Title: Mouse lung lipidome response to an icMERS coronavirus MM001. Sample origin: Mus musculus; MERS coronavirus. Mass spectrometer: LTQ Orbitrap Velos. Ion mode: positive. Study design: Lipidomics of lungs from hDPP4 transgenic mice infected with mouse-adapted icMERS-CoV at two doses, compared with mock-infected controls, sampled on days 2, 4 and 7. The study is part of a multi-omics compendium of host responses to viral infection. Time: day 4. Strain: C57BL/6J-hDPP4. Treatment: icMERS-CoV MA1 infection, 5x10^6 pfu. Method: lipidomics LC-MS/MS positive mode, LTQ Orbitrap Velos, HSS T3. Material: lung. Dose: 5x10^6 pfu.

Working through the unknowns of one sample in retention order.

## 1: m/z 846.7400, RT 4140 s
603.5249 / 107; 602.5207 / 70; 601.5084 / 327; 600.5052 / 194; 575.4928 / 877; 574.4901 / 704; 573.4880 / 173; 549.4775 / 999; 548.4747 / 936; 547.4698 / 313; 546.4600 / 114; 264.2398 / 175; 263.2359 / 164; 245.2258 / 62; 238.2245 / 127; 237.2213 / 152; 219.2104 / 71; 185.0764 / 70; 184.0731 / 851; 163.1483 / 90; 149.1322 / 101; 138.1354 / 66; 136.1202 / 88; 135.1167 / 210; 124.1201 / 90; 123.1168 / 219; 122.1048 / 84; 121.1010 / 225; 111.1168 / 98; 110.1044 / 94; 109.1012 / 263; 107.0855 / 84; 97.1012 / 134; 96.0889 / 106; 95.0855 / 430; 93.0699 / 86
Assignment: By mass alone: 163.1483 C12H19+, 149.1322 C11H17+, 135.1167 C10H15+, 123.1168 C9H15+, 121.1010 C9H13+, 111.1168 C8H15+, 109.1012 C8H13+, 107.0855 C8H11+, 97.1012 C7H13+, 95.0855 C7H11+, 93.0699 C7H9+.

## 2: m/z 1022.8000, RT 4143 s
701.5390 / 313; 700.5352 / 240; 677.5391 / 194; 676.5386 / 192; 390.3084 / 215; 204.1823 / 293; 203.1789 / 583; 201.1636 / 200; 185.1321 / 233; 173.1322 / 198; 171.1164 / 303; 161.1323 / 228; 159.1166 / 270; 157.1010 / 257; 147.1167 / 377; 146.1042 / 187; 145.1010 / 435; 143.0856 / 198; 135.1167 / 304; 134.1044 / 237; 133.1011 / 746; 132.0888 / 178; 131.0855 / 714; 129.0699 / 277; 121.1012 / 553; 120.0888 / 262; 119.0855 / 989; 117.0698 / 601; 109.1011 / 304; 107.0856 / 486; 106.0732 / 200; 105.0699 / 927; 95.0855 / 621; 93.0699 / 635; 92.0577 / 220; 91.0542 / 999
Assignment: By mass alone: 173.1322 C13H17+, 171.1164 C13H15+, 161.1323 C12H17+, 159.1166 C12H15+, 157.1010 C12H13+, 147.1167 C11H15+, 145.1010 C11H13+, 143.0856 C11H11+, 135.1167 C10H15+, 133.1011 C10H13+, 131.0855 C10H11+, 129.0699 C10H9+, 121.1012 C9H13+, 119.0855 C9H11+, 117.0698 C9H9+, 109.1011 C8H13+, 107.0856 C8H11+, 105.0699 C8H9+, 95.0855 C7H11+, 93.0699 C7H9+, 91.0542 C7H7+.

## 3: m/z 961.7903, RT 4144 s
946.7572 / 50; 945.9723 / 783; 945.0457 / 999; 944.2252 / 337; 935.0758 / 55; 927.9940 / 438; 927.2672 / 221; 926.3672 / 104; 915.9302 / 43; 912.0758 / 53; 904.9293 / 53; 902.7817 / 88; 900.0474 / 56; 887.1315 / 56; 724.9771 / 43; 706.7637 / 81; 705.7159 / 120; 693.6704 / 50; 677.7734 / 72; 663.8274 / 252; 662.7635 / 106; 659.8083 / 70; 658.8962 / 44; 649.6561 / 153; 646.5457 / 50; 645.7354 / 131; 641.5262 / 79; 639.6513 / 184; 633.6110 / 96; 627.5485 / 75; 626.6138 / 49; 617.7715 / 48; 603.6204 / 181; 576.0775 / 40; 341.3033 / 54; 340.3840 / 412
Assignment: Ion formula probably C61H105N2O6+. This ion alone may not settle the call.

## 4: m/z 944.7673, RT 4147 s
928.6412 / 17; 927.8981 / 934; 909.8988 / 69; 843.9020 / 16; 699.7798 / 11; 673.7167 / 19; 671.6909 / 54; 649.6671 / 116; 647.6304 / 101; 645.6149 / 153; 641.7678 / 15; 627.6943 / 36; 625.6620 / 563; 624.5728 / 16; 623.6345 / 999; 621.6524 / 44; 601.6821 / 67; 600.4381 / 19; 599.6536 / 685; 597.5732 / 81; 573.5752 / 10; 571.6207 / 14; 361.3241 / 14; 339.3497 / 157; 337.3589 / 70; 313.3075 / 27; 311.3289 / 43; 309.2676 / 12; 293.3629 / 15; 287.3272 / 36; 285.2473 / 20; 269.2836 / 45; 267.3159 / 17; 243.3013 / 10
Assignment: Ion formula probably C61H102NO6+.
Peak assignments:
649.6671 = C47H85+
647.6304 = C43H83O3+
645.6149 = C43H81O3+
625.6620 = C45H85+
623.6345 = C41H83O3+
621.6524 = C42H85O2+
311.3289 = C21H43O+
269.2836 = C18H37O+

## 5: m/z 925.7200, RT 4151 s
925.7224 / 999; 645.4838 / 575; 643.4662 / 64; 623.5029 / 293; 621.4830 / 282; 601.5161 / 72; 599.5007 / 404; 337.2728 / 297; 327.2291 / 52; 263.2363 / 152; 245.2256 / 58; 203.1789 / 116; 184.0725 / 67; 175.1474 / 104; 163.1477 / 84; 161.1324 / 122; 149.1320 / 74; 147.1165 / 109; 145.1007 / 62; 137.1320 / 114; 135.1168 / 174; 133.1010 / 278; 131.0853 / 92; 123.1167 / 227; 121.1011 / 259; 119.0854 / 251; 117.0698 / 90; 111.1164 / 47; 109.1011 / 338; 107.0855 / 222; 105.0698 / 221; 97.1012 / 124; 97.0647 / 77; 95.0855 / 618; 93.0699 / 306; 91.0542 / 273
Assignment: Ion formula probably C59H98NaO6+.
Peak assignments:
925.7224 = C59H98NaO6+ precursor
643.4662 = C41H64NaO4+
203.1789 = C15H23+
184.0725 = C9H12O4+•
175.1474 = C13H19+
163.1477 = C12H19+
161.1324 = C12H17+
149.1320 = C11H17+
147.1165 = C11H15+
145.1007 = C11H13+
137.1320 = C10H17+
135.1168 = C10H15+
133.1010 = C10H13+
131.0853 = C10H11+
123.1167 = C9H15+
121.1011 = C9H13+
119.0854 = C9H11+
117.0698 = C9H9+
111.1164 = C8H15+
109.1011 = C8H13+
107.0855 = C8H11+
105.0698 = C8H9+
97.1012 = C7H13+
97.0647 = C6H9O+
95.0855 = C7H11+
93.0699 = C7H9+
91.0542 = C7H7+

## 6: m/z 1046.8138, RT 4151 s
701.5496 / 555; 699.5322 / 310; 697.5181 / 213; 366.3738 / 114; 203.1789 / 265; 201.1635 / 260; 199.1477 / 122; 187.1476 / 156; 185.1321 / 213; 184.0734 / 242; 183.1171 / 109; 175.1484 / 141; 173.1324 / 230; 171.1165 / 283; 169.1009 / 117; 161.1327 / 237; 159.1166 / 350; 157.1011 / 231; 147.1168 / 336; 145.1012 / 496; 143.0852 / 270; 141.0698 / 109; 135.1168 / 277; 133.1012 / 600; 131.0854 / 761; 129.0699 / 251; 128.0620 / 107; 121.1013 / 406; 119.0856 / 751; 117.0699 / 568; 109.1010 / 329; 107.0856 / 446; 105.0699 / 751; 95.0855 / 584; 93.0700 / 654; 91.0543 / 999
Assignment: Likely formula C69H104O6 ([M+NH4]+, ion C69H108NO6+).
Peak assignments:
701.5496 = C47H73O4+
699.5322 = C47H71O4+
697.5181 = C47H69O4+
366.3738 = C24H48NO+
203.1789 = C15H23+
201.1635 = C15H21+
199.1477 = C15H19+
187.1476 = C14H19+
185.1321 = C14H17+
184.0734 = C9H12O4+•
183.1171 = C14H15+
175.1484 = C13H19+
173.1324 = C13H17+
171.1165 = C13H15+
169.1009 = C13H13+
161.1327 = C12H17+
159.1166 = C12H15+
157.1011 = C12H13+
147.1168 = C11H15+
145.1012 = C11H13+
143.0852 = C11H11+
141.0698 = C11H9+
135.1168 = C10H15+
133.1012 = C10H13+
131.0854 = C10H11+
129.0699 = C10H9+
128.0620 = C10H8+•
121.1013 = C9H13+
119.0856 = C9H11+
117.0699 = C9H9+
109.1010 = C8H13+
107.0856 = C8H11+
105.0699 = C8H9+
95.0855 = C7H11+
93.0700 = C7H9+
91.0543 = C7H7+

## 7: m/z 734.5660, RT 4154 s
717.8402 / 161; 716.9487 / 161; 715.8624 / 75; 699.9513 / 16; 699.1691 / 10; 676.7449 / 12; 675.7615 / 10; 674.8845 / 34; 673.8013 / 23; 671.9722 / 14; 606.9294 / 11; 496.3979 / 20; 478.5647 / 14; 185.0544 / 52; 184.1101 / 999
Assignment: Ion formula probably C40H81NO8P+. Class: Glycerophospholipids.
Peak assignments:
184.1101 = C6H19NO3P+

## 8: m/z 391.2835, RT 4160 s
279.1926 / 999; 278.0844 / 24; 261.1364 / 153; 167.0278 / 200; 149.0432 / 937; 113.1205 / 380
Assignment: Reads as siloxane background ion.

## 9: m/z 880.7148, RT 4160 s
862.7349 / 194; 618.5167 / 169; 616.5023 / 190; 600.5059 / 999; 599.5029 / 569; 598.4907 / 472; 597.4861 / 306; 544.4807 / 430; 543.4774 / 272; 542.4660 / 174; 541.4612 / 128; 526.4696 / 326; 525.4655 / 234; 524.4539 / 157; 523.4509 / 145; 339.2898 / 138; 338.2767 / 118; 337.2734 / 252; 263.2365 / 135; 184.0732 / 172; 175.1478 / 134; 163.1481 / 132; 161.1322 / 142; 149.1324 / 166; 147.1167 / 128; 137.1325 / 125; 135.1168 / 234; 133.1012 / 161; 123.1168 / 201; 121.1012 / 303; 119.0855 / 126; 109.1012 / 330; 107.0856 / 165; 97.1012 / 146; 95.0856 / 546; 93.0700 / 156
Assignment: By mass alone: 163.1481 C12H19+, 161.1322 C12H17+, 149.1324 C11H17+, 147.1167 C11H15+, 137.1325 C10H17+, 135.1168 C10H15+, 133.1012 C10H13+, 123.1168 C9H15+, 121.1012 C9H13+, 119.0855 C9H11+, 109.1012 C8H13+, 107.0856 C8H11+, 97.1012 C7H13+, 95.0856 C7H11+, 93.0700 C7H9+.

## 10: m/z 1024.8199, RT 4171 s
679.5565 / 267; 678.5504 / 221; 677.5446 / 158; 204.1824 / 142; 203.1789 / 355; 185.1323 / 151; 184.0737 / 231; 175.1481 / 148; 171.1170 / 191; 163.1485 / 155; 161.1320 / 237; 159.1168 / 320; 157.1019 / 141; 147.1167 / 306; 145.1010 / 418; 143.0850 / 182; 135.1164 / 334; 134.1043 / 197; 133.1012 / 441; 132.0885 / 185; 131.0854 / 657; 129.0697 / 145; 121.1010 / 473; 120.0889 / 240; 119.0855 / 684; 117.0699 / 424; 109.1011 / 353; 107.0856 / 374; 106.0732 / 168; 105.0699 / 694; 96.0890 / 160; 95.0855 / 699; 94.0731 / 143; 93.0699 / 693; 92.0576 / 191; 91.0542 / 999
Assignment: Ion formula probably C67H110NO6+.
Peak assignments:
679.5565 = C44H73NO4+•
678.5504 = C44H72NO4+
677.5446 = C45H73O4+
203.1789 = C15H23+
185.1323 = C14H17+
184.0737 = C9H12O4+•
175.1481 = C13H19+
171.1170 = C13H15+
163.1485 = C12H19+
161.1320 = C12H17+
159.1168 = C12H15+
157.1019 = C12H13+
147.1167 = C11H15+
145.1010 = C11H13+
143.0850 = C11H11+
135.1164 = C10H15+
133.1012 = C10H13+
131.0854 = C10H11+
129.0697 = C10H9+
121.1010 = C9H13+
119.0855 = C9H11+
117.0699 = C9H9+
109.1011 = C8H13+
107.0856 = C8H11+
105.0699 = C8H9+
95.0855 = C7H11+
93.0699 = C7H9+
91.0542 = C7H7+

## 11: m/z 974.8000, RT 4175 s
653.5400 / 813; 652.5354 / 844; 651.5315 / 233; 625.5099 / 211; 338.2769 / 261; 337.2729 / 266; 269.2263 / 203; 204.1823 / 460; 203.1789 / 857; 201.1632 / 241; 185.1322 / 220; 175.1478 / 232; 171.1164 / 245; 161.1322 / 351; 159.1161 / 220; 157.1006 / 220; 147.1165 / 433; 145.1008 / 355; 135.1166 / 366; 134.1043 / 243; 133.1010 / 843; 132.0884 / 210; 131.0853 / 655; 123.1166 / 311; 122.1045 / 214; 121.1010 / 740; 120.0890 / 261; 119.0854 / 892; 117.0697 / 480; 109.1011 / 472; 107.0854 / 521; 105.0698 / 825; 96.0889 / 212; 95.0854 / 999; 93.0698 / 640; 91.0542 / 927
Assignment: By mass alone: 171.1164 C13H15+, 161.1322 C12H17+, 157.1006 C12H13+, 147.1165 C11H15+, 145.1008 C11H13+, 135.1166 C10H15+, 133.1010 C10H13+, 131.0853 C10H11+, 123.1166 C9H15+, 121.1010 C9H13+, 119.0854 C9H11+, 117.0697 C9H9+, 109.1011 C8H13+, 107.0854 C8H11+, 105.0698 C8H9+, 95.0854 C7H11+, 93.0698 C7H9+, 91.0542 C7H7+.

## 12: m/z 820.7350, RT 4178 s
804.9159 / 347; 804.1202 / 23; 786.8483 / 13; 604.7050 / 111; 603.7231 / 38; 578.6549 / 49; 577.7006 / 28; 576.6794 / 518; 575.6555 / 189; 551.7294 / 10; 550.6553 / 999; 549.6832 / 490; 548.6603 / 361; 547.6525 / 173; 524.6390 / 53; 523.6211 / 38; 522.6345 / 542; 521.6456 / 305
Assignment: The ion is C51H98NO6+. A better scan would help confirm this.

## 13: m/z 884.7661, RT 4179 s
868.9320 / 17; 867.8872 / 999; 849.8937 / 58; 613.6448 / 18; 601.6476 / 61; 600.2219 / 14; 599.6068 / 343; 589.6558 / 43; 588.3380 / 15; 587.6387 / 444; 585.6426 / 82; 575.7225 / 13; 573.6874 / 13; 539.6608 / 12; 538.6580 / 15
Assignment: Ion formula probably C56H102NO6+. Some main peaks are unassigned, so the spectrum may be mixed.

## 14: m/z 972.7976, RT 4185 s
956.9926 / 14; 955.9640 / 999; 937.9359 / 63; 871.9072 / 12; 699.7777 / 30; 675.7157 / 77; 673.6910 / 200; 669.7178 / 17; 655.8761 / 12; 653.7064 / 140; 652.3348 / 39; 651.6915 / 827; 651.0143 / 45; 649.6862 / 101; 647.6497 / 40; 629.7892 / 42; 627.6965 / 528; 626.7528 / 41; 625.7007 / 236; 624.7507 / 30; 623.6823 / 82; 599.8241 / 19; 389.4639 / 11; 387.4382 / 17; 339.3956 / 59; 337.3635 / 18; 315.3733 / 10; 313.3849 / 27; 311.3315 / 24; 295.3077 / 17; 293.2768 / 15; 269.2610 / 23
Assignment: Ion formula probably C63H106NO6+.

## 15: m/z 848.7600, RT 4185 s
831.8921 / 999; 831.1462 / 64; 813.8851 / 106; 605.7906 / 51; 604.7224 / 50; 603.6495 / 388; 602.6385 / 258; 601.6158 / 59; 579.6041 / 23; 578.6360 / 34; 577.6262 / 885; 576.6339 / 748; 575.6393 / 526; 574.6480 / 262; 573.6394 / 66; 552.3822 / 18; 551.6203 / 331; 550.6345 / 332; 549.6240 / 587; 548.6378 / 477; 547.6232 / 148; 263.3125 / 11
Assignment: Ion formula probably C53H100NO6+. The selected precursor is its M+2 isotope peak.

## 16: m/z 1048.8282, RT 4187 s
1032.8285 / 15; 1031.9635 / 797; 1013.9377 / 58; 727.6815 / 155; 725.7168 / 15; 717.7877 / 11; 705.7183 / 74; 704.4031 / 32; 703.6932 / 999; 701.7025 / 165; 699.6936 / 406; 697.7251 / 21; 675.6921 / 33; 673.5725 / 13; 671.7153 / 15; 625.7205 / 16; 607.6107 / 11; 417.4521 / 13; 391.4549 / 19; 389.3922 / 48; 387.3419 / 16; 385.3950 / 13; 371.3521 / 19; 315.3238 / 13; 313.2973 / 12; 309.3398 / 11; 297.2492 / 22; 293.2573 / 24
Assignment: Ion formula probably C69H110NO6+. A better scan would help confirm this.
Peak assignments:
727.6815 = C45H91O6+
703.6932 = C47H91O3+
699.6936 = C47H89NO2+•
